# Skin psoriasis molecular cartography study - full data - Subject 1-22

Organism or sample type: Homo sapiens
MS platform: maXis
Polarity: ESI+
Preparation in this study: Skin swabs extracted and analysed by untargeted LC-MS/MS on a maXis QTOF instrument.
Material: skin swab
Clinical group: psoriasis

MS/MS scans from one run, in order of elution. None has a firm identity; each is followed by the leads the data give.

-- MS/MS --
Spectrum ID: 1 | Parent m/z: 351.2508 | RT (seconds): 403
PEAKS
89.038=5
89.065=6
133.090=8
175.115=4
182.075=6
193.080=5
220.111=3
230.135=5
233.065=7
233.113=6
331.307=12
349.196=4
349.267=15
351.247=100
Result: Tentative composition C19H36NaO4+. Another ion of the same compound would help confirm this.

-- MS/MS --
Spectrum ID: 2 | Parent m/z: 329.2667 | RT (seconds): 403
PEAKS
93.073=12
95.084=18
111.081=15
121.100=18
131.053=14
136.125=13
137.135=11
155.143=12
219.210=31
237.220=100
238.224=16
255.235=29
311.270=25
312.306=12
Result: Tentative composition C19H37O4+.
Annotated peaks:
m/z 95.084 C7H11+
m/z 111.081 C7H11O+
m/z 121.100 C9H13+
m/z 155.143 C10H19O+
m/z 219.210 C16H27+
m/z 237.220 C16H29O+ (loss of C3H8O3)

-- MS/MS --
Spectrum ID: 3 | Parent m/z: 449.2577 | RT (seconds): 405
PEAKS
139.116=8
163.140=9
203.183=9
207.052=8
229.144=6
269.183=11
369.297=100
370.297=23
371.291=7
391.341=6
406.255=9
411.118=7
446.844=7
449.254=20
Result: [M+Na]+ of C20H42O7S; a weak lead is 2-[2-(2-tetradecoxyethoxy)ethoxy]ethyl hydrogen sulfate, CCCCCCCCCCCCCCOCCOCCOCCOS(=O)(=O)O or something close to it. A better scan would help confirm this.
Annotated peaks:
m/z 203.183 C12H27S+
m/z 229.144 C12H21O4+
m/z 369.297 C20H42NaO4+ (loss of SO3)
m/z 449.254 precursor
Candidates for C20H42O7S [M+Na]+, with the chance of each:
2-[2-(2-tetradecoxyethoxy)ethoxy]ethyl hydrogen sulfate, CCCCCCCCCCCCCCOCCOCCOCCOS(=O)(=O)O (62%)
something else (38%)

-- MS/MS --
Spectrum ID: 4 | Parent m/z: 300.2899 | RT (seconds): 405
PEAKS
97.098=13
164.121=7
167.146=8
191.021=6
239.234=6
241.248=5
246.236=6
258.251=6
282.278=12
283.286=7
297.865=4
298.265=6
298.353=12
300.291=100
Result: Likely formula C18H37NO2 ([M+H]+, ion C18H38NO2+).

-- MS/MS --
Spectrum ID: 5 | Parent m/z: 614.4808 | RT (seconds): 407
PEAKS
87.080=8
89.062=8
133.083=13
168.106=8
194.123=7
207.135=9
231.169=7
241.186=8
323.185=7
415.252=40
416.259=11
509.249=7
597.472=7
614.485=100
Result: Tentative composition C31H68NO10+. A better scan would help confirm this.

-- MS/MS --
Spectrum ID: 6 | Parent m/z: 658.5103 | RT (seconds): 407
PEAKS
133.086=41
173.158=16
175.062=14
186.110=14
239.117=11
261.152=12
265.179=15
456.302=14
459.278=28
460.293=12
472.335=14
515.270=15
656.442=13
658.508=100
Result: Tentative composition C33H72NO11+. A better scan would help confirm this.

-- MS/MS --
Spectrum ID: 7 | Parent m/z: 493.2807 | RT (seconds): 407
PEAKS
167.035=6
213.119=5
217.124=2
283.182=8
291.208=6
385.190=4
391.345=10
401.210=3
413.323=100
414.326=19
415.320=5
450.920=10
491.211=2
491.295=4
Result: [M+Na]+ of C22H46O8S; a weak lead is CCCCCCCCCCCCCCOCCOCCOCCOCCOS(=O)(=O)O or something close to it. A better scan would help confirm this.
Annotated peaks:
m/z 413.323 C22H46NaO5+ (loss of SO3)
Candidates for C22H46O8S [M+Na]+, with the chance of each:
CCCCCCCCCCCCCCOCCOCCOCCOCCOS(=O)(=O)O (69%)
something else (31%)

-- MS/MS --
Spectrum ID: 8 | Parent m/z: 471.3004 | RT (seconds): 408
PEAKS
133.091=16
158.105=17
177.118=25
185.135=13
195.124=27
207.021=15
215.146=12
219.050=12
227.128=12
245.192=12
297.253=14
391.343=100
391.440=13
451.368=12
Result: Tentative composition C22H47O8S+. A better scan would help confirm this.

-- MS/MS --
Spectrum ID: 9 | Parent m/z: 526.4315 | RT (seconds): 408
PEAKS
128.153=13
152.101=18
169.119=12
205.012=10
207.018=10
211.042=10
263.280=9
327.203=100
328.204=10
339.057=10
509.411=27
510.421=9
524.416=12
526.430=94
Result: Likely formula C27H56O8 ([M+NH4]+, ion C27H60NO8+). A better scan would help confirm this.
Annotated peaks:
m/z 327.203 C14H31O8+
m/z 526.430 precursor
Candidates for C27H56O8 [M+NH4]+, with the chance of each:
CCCCCCCCCCCCCOCCOCCOCCOCCOCCOCCOCCO (18%)
CC(C)CCCCCCCCCCOCCOCCOCCOCCOCCOCCOCCO (13%)
something else (69%)

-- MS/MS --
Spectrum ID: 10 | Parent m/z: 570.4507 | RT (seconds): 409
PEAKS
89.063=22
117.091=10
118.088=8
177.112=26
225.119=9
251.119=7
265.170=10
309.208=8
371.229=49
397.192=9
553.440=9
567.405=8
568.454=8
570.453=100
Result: Tentative composition C36H60NO4+.

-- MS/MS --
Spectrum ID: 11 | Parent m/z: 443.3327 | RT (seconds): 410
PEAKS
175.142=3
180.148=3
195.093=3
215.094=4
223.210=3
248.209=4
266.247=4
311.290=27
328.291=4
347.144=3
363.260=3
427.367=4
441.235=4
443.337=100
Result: Tentative composition C25H47O6+. A better scan would help confirm this.

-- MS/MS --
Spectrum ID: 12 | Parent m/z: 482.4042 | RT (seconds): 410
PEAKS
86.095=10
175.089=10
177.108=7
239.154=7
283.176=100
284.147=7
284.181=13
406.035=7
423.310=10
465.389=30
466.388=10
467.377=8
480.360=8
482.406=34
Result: Likely formula C25H52O7 ([M+NH4]+, ion C25H56NO7+). A better scan would help confirm this.
Annotated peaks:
m/z 283.176 C12H27O7+
m/z 482.406 precursor
Candidates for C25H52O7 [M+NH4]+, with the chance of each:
CCCCCCCCCCCCCOCCOCCOCCOCCOCCOCCO (18%)
CCCCCCCCCCCC(C)OCCOCCOCCOCCOCCOCCO (in silico) (8%)
something else (74%)

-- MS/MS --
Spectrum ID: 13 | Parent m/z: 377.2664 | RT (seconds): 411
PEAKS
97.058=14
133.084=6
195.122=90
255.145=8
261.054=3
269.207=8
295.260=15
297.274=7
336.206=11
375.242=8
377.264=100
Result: Composition C21H38NaO4+; not identified further. Another ion of the same compound would help confirm this.

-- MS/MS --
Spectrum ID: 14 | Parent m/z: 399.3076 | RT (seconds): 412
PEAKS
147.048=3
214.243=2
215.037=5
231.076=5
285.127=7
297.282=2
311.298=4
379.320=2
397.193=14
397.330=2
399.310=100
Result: Tentative composition C21H44NaO5+. Another ion of the same compound would help confirm this.

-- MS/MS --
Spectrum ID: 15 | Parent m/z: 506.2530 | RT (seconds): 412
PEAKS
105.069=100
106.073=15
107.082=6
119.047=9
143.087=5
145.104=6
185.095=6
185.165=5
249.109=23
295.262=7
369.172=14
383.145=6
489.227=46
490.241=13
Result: Losses from the precursor: NH3 to 489.227. By mass alone: 143.087 C11H11+. Candidate ion formulas, none certain: C22H40N3O8S+ (score 0.44, explains 88%). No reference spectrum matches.

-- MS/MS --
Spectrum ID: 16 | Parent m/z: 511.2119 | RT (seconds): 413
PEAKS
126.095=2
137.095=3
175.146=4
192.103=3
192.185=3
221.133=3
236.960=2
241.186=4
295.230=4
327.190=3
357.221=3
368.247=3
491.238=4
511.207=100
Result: Tentative composition C30H32NaO6+. Another ion of the same compound would help confirm this.

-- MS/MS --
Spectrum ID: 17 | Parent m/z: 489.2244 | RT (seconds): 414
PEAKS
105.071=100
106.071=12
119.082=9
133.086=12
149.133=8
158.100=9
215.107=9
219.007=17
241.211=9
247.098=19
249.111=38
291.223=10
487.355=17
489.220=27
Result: Tentative composition C30H33O6+. Another ion of the same compound would help confirm this.

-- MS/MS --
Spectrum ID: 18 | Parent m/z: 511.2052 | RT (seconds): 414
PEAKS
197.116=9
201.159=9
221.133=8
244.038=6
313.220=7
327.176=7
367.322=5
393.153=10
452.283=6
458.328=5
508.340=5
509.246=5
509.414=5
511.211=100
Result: Tentative composition C30H32NaO6+. Another ion of the same compound would help confirm this.

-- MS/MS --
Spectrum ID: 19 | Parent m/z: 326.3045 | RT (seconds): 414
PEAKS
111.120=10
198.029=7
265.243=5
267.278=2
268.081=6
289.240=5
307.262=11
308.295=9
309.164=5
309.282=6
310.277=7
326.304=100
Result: Composition C20H40NO2+; not identified further.

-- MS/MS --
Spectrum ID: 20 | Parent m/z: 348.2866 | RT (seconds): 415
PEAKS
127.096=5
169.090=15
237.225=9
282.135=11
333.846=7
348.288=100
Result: Tentative composition C22H38NO2+. A better scan would help confirm this.

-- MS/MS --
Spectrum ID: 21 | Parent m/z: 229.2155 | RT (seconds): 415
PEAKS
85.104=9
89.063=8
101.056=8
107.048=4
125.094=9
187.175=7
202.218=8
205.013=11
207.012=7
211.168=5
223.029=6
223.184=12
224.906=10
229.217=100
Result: Tentative composition C14H29O2+.

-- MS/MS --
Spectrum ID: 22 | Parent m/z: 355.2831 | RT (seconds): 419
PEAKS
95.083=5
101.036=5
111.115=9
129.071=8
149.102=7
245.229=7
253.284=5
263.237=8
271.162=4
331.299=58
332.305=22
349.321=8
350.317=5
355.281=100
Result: Tentative composition C21H39O4+.

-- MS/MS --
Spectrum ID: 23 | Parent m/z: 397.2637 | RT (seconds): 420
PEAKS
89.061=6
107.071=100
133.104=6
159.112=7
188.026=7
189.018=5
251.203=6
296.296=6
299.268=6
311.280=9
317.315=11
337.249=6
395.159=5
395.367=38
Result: [M+H]+ of C19H40O6S; a weak lead is 2-(2-pentadecoxyethoxy)ethyl hydrogen sulfate, CCCCCCCCCCCCCCCOCCOCCOS(=O)(=O)O or something close to it. A better scan would help confirm this.
Annotated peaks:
m/z 107.071 C4H11O3+
m/z 133.104 C7H17S+
Candidates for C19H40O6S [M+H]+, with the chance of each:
2-(2-pentadecoxyethoxy)ethyl hydrogen sulfate, CCCCCCCCCCCCCCCOCCOCCOS(=O)(=O)O (53%)
something else (47%)

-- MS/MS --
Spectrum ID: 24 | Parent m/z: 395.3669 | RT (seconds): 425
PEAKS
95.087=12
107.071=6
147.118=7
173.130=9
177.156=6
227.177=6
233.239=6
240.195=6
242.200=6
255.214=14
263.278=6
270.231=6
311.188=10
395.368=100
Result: Composition C29H47+; not identified further. A better scan would help confirm this.

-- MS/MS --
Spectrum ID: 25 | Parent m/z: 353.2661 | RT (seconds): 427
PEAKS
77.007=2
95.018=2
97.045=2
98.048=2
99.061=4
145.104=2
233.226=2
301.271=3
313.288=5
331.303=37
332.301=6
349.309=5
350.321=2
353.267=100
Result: Composition C19H38NaO4+; not identified further. Another ion of the same compound would help confirm this.

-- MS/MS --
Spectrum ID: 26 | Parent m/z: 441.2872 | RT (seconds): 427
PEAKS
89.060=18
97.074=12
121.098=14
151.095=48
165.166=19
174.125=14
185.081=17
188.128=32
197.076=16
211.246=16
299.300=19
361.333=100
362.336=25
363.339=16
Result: [M+H]+ of C21H44O7S; a weak lead is 2-[2-(2-pentadecoxyethoxy)ethoxy]ethyl hydrogen sulfate, CCCCCCCCCCCCCCCOCCOCCOCCOS(=O)(=O)O or something close to it.

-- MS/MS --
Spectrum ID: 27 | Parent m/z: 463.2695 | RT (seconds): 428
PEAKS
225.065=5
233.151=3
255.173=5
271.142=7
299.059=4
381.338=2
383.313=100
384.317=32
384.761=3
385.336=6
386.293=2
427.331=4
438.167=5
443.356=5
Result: Likely formula C21H44O7S ([M+Na]+, ion C21H44NaO7S+). A better scan would help confirm this.
Annotated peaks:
m/z 383.313 C21H44NaO4+ (loss of SO3)
Candidates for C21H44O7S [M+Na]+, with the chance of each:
2-[2-(2-pentadecoxyethoxy)ethoxy]ethyl hydrogen sulfate, CCCCCCCCCCCCCCCOCCOCCOCCOS(=O)(=O)O (33%)
something else (67%)

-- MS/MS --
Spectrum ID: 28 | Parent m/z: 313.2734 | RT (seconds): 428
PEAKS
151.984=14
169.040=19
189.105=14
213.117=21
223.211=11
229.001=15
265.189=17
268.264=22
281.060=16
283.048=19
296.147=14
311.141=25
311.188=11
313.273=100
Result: Tentative composition C19H37O3+. A better scan would help confirm this. Much of the strong signal is not assigned to this ion.

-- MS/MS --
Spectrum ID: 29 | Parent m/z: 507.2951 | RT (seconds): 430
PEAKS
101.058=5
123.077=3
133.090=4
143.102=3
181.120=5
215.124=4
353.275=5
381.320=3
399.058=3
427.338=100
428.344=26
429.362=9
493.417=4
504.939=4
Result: [M+Na]+ of C23H48O8S; a weak lead is CCCCCCCCCCCCCCCOCCOCCOCCOCCOS(=O)(=O)O or something close to it. Another ion of the same compound would help confirm this.
Annotated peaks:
m/z 181.120 C9H18NaO2+
m/z 427.338 C23H48NaO5+ (loss of SO3)
